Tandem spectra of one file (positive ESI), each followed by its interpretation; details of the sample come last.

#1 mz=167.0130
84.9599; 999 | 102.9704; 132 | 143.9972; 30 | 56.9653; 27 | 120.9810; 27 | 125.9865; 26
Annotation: Likely inorganic or metal-containing ion. Eluted at 4.6 min.

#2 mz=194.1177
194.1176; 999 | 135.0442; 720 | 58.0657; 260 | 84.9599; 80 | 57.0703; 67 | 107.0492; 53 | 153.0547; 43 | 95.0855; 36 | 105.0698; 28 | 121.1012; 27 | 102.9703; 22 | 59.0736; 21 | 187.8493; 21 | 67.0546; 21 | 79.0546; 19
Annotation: [M]+ of C11H16NO2; best candidate, uncertain: (4-carboxyphenyl)methyl-trimethylazanium, C[N+](C)(C)Cc1ccc(C(=O)O)cc1. Eluted at 4.7 min.
Peak assignments: m/z 57.0703 C4H9+ | m/z 58.0657 C3H8N+ | m/z 95.0855 C7H11+ (loss of C4H5NO2) | m/z 107.0492 C7H7O+ (loss of C4H9NO) | m/z 135.0442 C8H7O2+ (loss of C3H9N) | m/z 194.1176 precursor
Candidates for C11H16NO2 [M]+, with the chance of each: (4-carboxyphenyl)methyl-trimethylazanium, C[N+](C)(C)Cc1ccc(C(=O)O)cc1 (0.55) | (3-carboxyphenyl)methyl-trimethylazanium, C[N+](C)(C)Cc1cccc(C(=O)O)c1 (0.06) | not listed (0.39)

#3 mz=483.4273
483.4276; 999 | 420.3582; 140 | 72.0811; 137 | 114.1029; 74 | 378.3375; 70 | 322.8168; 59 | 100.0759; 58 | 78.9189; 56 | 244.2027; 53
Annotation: Tentative composition C27H55N4O3+. Eluted at 4.7 min.
Peak assignments: m/z 72.0811 C4H10N+ | m/z 100.0759 C5H10NO+ | m/z 114.1029 C5H12N3+ | m/z 244.2027 C12H26N3O2+ | m/z 378.3375 C24H44NO2+ | m/z 420.3582 C25H46N3O2+ (loss of C2H9NO) | m/z 483.4276 precursor

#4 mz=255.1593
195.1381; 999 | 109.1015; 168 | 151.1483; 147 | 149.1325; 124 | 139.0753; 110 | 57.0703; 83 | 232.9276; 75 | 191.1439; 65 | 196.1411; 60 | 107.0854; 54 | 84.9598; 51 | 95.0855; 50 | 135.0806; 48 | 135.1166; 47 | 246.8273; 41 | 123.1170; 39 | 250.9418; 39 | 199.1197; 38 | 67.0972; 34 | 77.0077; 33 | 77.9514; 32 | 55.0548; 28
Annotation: Likely formula C14H22O4 ([M+H]+, ion C14H23O4+). Eluted at 4.7 min.
Peak assignments: m/z 57.0703 C4H9+ | m/z 95.0855 C7H11+ | m/z 107.0854 C8H11+ | m/z 109.1015 C8H13+ | m/z 135.0806 C9H11O+ | m/z 135.1166 C10H15+ | m/z 139.0753 C8H11O2+ | m/z 149.1325 C11H17+ | m/z 151.1483 C11H19+ | m/z 191.1439 C13H19O+ (loss of CH2O2 + H2O) | m/z 195.1381 C12H19O2+ (loss of C2H4O2)

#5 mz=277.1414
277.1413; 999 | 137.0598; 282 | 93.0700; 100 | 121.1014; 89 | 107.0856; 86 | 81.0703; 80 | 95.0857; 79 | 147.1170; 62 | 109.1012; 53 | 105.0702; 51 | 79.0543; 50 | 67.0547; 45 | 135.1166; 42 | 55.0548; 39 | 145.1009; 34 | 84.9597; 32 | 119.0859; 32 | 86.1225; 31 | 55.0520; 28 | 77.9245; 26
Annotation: Likely formula C14H22O4 ([M+Na]+, ion C14H22NaO4+). This ion alone may not settle the call. Eluted at 4.7 min.
Peak assignments: m/z 55.0548 C4H7+ | m/z 67.0547 C5H7+ | m/z 79.0543 C6H7+ | m/z 81.0703 C6H9+ | m/z 93.0700 C7H9+ | m/z 95.0857 C7H11+ | m/z 105.0702 C8H9+ | m/z 107.0856 C8H11+ | m/z 109.1012 C8H13+ | m/z 119.0859 C9H11+ | m/z 121.1014 C9H13+ | m/z 135.1166 C10H15+ | m/z 137.0598 C8H9O2+ | m/z 145.1009 C11H13+ | m/z 147.1170 C11H15+ | m/z 277.1413 precursor

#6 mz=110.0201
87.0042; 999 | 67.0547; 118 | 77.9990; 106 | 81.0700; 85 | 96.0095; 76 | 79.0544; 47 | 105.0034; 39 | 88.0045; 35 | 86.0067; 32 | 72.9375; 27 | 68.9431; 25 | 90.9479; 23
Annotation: No confident formula. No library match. Eluted at 4.8 min.

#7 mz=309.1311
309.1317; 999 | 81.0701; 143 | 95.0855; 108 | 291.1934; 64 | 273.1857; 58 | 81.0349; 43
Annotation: Tentative composition C14H22NaO6+. This scan alone may not settle the call. Eluted at 4.8 min.
Peak assignments: m/z 81.0701 C6H9+ | m/z 95.0855 C7H11+ | m/z 309.1317 precursor

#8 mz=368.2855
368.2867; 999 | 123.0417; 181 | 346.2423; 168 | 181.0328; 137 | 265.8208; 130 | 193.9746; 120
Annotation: Tentative composition C20H40NaO4+. What was isolated is the M+1 isotope of that ion. Eluted at 4.9 min.

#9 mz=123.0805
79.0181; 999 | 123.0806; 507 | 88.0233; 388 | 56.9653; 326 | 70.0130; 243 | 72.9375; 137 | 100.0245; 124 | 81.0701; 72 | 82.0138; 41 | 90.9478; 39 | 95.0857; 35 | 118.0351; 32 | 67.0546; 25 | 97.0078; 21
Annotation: Likely formula C8H10O ([M+H]+, ion C8H11O+). Eluted at 4.9 min.

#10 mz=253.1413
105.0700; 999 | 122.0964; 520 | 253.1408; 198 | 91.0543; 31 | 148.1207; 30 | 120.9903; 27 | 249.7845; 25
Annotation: Tentative composition C12H22NaO4+. This scan alone may not settle the call. Eluted at 5.0 min.
Peak assignments: m/z 105.0700 C8H9+ | m/z 253.1408 precursor
Candidates for C12H22O4 [M+Na]+, with the chance of each: Dodecanedioic acid, O=C(O)CCCCCCCCCCC(=O)O (0.34) | not listed (0.66)

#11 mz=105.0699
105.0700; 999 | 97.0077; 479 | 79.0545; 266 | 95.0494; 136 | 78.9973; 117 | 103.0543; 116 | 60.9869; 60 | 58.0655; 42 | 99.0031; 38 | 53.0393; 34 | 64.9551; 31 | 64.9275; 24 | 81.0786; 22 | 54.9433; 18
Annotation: Composition C8H9+; not identified further. Eluted at 5.0 min.

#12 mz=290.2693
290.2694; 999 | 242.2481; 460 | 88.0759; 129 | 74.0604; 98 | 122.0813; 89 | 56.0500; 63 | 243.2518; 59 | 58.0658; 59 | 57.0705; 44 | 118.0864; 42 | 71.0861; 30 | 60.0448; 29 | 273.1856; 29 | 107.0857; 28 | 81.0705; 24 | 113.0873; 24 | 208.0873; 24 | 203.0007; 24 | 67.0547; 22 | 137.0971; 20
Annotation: Likely formula C16H35NO3 ([M+H]+, ion C16H36NO3+). Likely class: Organonitrogen compounds. Eluted at 5.1 min.
Peak assignments: m/z 56.0500 C3H6N+ | m/z 57.0705 C4H9+ | m/z 58.0658 C3H8N+ | m/z 60.0448 C2H6NO+ | m/z 67.0547 C5H7+ | m/z 71.0861 C5H11+ | m/z 74.0604 C3H8NO+ | m/z 81.0705 C6H9+ | m/z 88.0759 C4H10NO+ | m/z 107.0857 C8H11+ | m/z 118.0864 C5H12NO2+ | m/z 122.0813 C4H12NO3+ | m/z 137.0971 C9H13O+ | m/z 242.2481 C15H32NO+ (loss of CH4O2) | m/z 290.2694 precursor
Candidates for C16H35NO3 [M+H]+, with the chance of each: N,N-bis(2-hydroxyethyl)dodecan-1-amine oxide, CCCCCCCCCCCC[N+]([O-])(CCO)CCO (0.49) | not listed (0.51)

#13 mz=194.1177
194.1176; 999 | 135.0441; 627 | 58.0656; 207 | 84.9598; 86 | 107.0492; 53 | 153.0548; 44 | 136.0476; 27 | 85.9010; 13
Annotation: [M]+ of C11H16NO2; best candidate, uncertain: (4-carboxyphenyl)methyl-trimethylazanium, C[N+](C)(C)Cc1ccc(C(=O)O)cc1. Eluted at 5.2 min.
Peak assignments: m/z 58.0656 C3H8N+ | m/z 107.0492 C7H7O+ (loss of C4H9NO) | m/z 135.0441 C8H7O2+ (loss of C3H9N) | m/z 194.1176 precursor
Candidates for C11H16NO2 [M]+, with the chance of each: (4-carboxyphenyl)methyl-trimethylazanium, C[N+](C)(C)Cc1ccc(C(=O)O)cc1 (0.57) | (3-carboxyphenyl)methyl-trimethylazanium, C[N+](C)(C)Cc1cccc(C(=O)O)c1 (0.06) | not listed (0.37)

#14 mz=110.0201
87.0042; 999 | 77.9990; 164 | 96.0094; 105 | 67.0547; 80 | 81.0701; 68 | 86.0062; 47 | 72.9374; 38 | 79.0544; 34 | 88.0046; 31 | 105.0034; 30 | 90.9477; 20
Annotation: No confident formula. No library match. Eluted at 5.3 min.

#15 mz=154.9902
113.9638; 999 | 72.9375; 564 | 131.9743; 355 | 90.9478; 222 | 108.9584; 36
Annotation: Likely inorganic or metal-containing ion. Eluted at 5.3 min.

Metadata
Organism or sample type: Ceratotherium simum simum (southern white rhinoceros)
Mass spectrometer: Q Exactive
Extract: methanol-water (1:1)
Material: feces
Sex: female
Health: healthy
Setting: zoo
Latitude and longitude as deposited: 32.88 N, 117.23 W
Method: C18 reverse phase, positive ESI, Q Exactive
Data set: SD Zoo - Rhino fecal samples 2019
Repository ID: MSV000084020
